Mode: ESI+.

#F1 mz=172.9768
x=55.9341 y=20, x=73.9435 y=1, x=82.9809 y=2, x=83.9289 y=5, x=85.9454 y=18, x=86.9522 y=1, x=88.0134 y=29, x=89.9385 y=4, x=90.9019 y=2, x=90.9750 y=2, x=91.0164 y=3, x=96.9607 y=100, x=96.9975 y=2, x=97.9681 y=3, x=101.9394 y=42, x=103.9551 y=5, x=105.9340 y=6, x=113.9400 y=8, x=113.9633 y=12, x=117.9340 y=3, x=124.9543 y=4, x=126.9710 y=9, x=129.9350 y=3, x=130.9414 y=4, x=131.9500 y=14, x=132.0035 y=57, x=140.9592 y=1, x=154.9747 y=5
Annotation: Likely inorganic or metal-containing ion. Confidence 0.80. Retention 1.1 min.

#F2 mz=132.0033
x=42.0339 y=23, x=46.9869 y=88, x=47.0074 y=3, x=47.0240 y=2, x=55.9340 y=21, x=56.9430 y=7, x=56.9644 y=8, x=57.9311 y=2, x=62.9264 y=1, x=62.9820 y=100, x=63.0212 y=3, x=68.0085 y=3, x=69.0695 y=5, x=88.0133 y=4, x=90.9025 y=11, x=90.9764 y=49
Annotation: Likely inorganic or metal-containing ion. Confidence 0.80. Retention 1.1 min.

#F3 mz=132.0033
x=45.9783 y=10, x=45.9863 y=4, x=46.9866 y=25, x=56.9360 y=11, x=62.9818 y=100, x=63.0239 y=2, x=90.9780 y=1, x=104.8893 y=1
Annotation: Likely inorganic or metal-containing ion. Confidence 0.80. Retention 1.1 min.

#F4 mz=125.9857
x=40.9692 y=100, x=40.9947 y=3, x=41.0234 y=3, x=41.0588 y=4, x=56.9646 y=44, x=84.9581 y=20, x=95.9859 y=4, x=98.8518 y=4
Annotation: Likely inorganic or metal-containing ion. Confidence 0.80. Retention 1.1 min.

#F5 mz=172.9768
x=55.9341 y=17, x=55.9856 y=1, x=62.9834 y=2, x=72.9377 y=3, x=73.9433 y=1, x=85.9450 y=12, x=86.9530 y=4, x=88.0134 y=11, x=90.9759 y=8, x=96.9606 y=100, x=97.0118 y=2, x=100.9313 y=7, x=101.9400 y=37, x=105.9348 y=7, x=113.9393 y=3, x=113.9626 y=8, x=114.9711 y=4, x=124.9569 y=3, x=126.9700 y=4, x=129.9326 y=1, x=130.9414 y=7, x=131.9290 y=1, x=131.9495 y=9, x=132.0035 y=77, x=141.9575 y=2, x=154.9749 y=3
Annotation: Likely inorganic or metal-containing ion. Confidence 0.80. Retention 1.1 min.

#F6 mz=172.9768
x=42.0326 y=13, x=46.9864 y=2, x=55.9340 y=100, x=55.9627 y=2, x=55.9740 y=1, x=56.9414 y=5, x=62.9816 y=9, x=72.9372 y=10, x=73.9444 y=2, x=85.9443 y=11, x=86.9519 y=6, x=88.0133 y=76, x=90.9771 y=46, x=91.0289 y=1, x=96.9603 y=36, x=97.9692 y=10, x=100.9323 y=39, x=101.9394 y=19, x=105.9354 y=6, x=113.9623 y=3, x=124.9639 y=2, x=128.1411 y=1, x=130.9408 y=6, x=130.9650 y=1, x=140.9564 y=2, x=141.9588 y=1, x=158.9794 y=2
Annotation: Likely inorganic or metal-containing ion. Confidence 0.80. Retention 1.1 min.

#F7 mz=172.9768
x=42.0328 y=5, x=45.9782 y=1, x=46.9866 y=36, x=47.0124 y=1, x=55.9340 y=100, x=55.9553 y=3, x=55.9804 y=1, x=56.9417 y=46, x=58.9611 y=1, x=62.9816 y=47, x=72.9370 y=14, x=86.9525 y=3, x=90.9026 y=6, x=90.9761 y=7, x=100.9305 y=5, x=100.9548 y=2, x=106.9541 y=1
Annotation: Likely inorganic or metal-containing ion. Confidence 0.80. Retention 1.1 min.

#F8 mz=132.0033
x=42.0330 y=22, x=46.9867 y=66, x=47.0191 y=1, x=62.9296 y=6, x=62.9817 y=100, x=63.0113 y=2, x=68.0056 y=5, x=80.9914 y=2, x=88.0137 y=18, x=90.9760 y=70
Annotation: Likely inorganic or metal-containing ion. Confidence 0.80. Retention 1.2 min.

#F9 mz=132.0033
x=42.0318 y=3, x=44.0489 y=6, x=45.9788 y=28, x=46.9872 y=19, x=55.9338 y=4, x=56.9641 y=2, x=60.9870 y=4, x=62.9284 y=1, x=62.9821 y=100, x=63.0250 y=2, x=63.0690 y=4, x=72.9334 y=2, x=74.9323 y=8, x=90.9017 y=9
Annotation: Likely inorganic or metal-containing ion. Confidence 0.80. Retention 1.2 min.

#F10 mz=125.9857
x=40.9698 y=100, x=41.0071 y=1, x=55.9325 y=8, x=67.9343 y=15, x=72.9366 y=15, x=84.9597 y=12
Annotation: Likely inorganic or metal-containing ion. Confidence 0.80. Retention 1.2 min.

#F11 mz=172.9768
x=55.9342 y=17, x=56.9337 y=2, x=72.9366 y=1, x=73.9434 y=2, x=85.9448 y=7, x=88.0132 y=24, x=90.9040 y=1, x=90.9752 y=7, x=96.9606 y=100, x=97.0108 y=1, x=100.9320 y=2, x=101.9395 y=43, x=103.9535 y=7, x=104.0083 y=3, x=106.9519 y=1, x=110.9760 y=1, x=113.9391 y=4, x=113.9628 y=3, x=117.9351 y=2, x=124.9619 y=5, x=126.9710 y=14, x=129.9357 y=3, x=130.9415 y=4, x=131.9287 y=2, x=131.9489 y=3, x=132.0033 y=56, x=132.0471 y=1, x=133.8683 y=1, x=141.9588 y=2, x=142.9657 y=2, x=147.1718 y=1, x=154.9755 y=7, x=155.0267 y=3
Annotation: Likely inorganic or metal-containing ion. Confidence 0.80. Retention 1.2 min.

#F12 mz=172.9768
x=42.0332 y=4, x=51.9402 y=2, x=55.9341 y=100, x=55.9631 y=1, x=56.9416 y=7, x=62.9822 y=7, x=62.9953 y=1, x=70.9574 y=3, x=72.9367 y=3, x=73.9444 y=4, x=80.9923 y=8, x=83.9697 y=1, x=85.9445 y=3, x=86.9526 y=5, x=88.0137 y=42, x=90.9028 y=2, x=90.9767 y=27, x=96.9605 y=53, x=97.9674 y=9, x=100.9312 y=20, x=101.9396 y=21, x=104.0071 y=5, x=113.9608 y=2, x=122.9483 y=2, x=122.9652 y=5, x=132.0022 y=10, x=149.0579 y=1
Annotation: Likely inorganic or metal-containing ion. Confidence 0.80. Retention 1.2 min.

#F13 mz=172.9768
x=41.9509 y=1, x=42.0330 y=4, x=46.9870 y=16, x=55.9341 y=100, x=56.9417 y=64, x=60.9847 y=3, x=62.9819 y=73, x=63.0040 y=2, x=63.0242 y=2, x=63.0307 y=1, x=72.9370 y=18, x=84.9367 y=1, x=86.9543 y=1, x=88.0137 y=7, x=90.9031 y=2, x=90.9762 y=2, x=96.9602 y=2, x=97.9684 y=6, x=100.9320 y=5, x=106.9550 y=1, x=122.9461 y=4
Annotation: Likely inorganic or metal-containing ion. Confidence 0.80. Retention 1.2 min.

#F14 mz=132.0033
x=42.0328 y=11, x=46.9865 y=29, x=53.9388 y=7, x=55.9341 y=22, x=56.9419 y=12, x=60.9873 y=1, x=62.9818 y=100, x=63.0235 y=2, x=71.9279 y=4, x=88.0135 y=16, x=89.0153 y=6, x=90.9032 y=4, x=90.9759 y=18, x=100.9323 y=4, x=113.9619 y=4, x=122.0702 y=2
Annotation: Likely inorganic or metal-containing ion. Confidence 0.80. Retention 1.2 min.

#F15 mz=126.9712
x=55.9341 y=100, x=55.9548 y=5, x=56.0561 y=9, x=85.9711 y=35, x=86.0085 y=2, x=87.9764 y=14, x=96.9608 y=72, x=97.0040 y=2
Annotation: Tentative composition C3H5Cl2O+. Some main peaks are unassigned, so the spectrum may be mixed. Retention 1.2 min.

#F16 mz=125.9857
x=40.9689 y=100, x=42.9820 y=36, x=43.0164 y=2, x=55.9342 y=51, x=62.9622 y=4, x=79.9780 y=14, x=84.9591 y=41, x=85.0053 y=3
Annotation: Likely inorganic or metal-containing ion. This scan alone may not settle the call. Confidence 0.78. Retention 1.2 min.

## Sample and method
Organism: Aspergillus section Flavi
MS platform: Agilent Quadrupole Time-of-Flight LC/MS
Medium: Czapek yeast agar (CYA)
Time: 7 days
Extract: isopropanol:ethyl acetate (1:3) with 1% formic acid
Material: agar culture plugs
Dataset: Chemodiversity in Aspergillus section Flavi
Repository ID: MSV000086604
